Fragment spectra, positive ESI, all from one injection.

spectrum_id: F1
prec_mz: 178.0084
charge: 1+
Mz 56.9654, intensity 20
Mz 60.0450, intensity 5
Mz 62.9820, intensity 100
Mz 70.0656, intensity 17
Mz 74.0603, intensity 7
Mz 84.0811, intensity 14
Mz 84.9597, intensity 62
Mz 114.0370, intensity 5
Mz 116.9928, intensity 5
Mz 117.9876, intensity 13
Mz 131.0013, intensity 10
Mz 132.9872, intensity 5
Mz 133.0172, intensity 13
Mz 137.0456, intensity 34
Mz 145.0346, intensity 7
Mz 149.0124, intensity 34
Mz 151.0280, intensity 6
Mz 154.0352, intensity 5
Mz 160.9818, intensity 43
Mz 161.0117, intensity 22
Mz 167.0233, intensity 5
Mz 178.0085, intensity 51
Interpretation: Precursor loses NH3 to 160.9818, C2H4O2 to 117.9876. Observed at 19 s.

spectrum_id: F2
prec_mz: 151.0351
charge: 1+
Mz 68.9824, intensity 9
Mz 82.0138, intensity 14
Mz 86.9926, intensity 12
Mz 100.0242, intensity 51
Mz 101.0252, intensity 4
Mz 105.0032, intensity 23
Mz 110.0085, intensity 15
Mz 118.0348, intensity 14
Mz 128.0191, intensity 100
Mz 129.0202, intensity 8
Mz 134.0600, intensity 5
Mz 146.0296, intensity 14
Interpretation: Likely magnesium adduct ion: MgC5H7N2O2+. Confidence 0.79. Observed at 13 s.

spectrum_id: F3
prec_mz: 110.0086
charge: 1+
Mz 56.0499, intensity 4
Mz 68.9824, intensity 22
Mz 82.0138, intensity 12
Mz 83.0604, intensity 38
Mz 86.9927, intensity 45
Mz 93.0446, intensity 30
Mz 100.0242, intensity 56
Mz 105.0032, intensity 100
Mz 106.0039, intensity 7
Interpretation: Likely magnesium adduct ion: MgC3H4NO2+. Confidence 0.79. Observed at 14 s.

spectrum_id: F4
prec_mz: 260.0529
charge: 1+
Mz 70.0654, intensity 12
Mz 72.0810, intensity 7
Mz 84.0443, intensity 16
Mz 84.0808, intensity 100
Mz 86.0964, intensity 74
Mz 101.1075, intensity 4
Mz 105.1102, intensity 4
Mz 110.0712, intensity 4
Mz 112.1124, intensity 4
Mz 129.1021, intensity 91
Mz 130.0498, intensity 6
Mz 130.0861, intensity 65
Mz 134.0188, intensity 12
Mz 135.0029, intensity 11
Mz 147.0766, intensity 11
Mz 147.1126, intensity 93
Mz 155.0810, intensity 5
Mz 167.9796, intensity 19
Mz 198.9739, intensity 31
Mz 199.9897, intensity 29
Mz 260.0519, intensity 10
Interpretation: Tentative composition C11H11NNaO5+. This ion alone may not settle the call. Much of the strong signal is not assigned to this ion. Observed at 18 s.

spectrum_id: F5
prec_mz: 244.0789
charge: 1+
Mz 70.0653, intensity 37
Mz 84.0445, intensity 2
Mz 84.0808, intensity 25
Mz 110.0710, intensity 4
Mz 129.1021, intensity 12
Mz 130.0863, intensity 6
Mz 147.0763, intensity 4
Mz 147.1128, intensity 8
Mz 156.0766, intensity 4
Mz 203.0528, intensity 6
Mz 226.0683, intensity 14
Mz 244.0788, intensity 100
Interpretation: [M+Na]+ of C8H15NO6; a weak lead is N-acetylglucosamine, CC(=O)NC1C(O)OC(CO)C(O)C1O or something close to it. Class: Organooxygen compounds. Confidence 0.55. Observed at 19 s.
Structure candidates for C8H15NO6 [M+Na]+, most likely first: N-acetylglucosamine, CC(=O)NC1C(O)OC(CO)C(O)C1O 0.34 | N-Acetyl-D-Mannosamine, CC(=O)NC(C=O)C(O)C(O)C(O)CO 0.19 | something else 0.47
Peaks: 70.0653 C4H8N+ | 84.0445 C4H6NO+ | 84.0808 C5H10N+ | 130.0863 C6H12NO2+ | 203.0528 C6H12NaO6+ (loss of C2H3N) | 226.0683 C8H13NNaO5+ (loss of H2O) | 244.0788 C8H15NNaO6+ (precursor)

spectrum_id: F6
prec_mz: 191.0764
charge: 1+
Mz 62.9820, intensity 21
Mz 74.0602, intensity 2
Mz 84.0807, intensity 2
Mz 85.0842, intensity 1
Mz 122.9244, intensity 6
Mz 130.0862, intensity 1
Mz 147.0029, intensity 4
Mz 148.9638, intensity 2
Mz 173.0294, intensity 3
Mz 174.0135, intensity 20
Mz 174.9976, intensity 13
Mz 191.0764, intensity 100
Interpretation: No annotation. Observed at 16 s.

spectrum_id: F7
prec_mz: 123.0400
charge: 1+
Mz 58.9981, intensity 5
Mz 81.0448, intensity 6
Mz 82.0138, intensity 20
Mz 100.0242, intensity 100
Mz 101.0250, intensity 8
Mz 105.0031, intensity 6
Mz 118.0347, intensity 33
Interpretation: Likely magnesium adduct ion: MgC4H7N2O+. Confidence 0.89. Observed at 14 s.

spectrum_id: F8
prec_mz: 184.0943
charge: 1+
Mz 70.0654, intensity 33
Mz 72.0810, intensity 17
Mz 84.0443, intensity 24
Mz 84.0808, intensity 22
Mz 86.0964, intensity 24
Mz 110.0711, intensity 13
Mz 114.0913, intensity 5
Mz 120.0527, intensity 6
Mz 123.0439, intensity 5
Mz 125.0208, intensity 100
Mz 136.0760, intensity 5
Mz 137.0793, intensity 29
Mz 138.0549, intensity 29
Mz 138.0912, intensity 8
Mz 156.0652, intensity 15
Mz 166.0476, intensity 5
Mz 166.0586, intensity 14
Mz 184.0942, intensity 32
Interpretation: [M+Na]+ of C7H15NO3; best candidate, uncertain: Carnitine, C[N+](C)(C)CC(O)CC(=O)O. Confidence 0.58. Observed at 20 s.
Structure candidates for C7H16NO3 [M+Na]+, most likely first: Carnitine, C[N+](C)(C)CC(O)CC(=O)O 0.58 | something else 0.42
Peaks: 70.0654 C4H8N+ | 72.0810 C4H10N+ | 84.0443 C4H6NO+ | 84.0808 C5H10N+ | 86.0964 C5H12N+ (loss of C2H3NaO3) | 114.0913 C6H12NO+ (loss of CH3NaO2) | 125.0208 C4H6NaO3+ (loss of C3H9N) | 184.0942 C7H15NNaO3+ (precursor)

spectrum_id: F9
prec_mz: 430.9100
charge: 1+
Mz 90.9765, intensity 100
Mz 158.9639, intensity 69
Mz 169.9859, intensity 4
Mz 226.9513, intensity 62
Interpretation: Likely inorganic or metal-containing ion. Confidence 0.80. Observed at 16 s.

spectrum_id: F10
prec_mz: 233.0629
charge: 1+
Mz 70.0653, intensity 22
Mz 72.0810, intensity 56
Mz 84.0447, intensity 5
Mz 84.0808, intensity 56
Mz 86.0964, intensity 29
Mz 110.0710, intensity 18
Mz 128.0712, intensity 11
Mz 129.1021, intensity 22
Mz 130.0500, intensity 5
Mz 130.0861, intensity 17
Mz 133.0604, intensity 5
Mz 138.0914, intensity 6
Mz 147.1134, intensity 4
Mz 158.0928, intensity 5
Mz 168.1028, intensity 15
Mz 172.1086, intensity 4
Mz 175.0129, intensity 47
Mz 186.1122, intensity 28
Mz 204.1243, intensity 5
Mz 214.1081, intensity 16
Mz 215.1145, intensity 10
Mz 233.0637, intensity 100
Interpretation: Fragments with one fitting formula: 130.0500 C5H8NO3+, 110.0710 C5H8N3+, 84.0447 C4H6NO+, 70.0653 C4H8N+. Observed at 19 s.

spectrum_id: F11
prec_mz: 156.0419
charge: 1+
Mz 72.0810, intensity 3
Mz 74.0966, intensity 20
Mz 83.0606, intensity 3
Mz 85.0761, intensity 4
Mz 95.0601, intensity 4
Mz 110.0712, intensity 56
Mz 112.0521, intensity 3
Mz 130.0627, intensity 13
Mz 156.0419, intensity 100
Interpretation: Likely inorganic or metal-containing ion. This scan alone may not settle the call. Confidence 0.78. Observed at 15 s.

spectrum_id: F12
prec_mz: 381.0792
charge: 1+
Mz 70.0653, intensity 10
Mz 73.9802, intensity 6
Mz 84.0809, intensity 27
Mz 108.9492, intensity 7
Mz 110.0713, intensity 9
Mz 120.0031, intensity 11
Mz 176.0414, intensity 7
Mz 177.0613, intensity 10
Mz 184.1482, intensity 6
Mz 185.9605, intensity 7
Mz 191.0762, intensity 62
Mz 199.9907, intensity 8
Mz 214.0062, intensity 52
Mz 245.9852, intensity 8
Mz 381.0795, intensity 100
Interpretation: Likely inorganic or metal-containing ion. This scan alone may not settle the call. Confidence 0.78. Observed at 17 s.

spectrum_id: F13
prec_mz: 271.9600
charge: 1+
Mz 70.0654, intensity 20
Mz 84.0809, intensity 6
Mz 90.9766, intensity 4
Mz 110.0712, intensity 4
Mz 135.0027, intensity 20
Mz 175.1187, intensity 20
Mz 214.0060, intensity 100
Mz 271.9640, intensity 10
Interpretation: Fragments with one fitting formula: 70.0654 C4H8N+. Observed at 18 s.

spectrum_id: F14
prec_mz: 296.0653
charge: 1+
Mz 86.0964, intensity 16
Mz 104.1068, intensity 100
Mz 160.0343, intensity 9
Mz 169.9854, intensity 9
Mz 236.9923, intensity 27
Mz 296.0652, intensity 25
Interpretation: Likely Glycero-3-phosphocholine, C[N+](C)(C)CCOP(=O)([O-])OCC(O)CO (C8H20NO6P, [M+K]+). Confidence 0.78. Observed at 18 s.
Structure candidates for C8H20NO6P [M+K]+, most likely first: Glycero-3-phosphocholine, C[N+](C)(C)CCOP(=O)([O-])OCC(O)CO 0.78 | something else 0.22
Peaks: 86.0964 C5H12N+ | 104.1068 C5H14NO+ choline | 236.9923 C5H11KO6P+ from *CCOP(=O)([O-])OCC(O)CO | 296.0652 C8H20KNO6P+ (precursor)

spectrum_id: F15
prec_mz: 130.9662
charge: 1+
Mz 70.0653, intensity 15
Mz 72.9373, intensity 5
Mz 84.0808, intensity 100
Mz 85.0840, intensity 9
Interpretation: Likely iron adduct ion: FeC2H5NO2+. This scan alone may not settle the call. Confidence 0.95. Observed at 13 s.

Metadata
Species: Rattus norvegicus
Acquired on: Q Exactive
Preparation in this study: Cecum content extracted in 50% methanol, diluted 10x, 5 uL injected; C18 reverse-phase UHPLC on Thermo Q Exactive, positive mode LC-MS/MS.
Material: cecum
Extract: 50% MeOH
Method: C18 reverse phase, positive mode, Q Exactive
Setting: site NY
Project: CMI - SEED - Cecum Metabolomics
Accession: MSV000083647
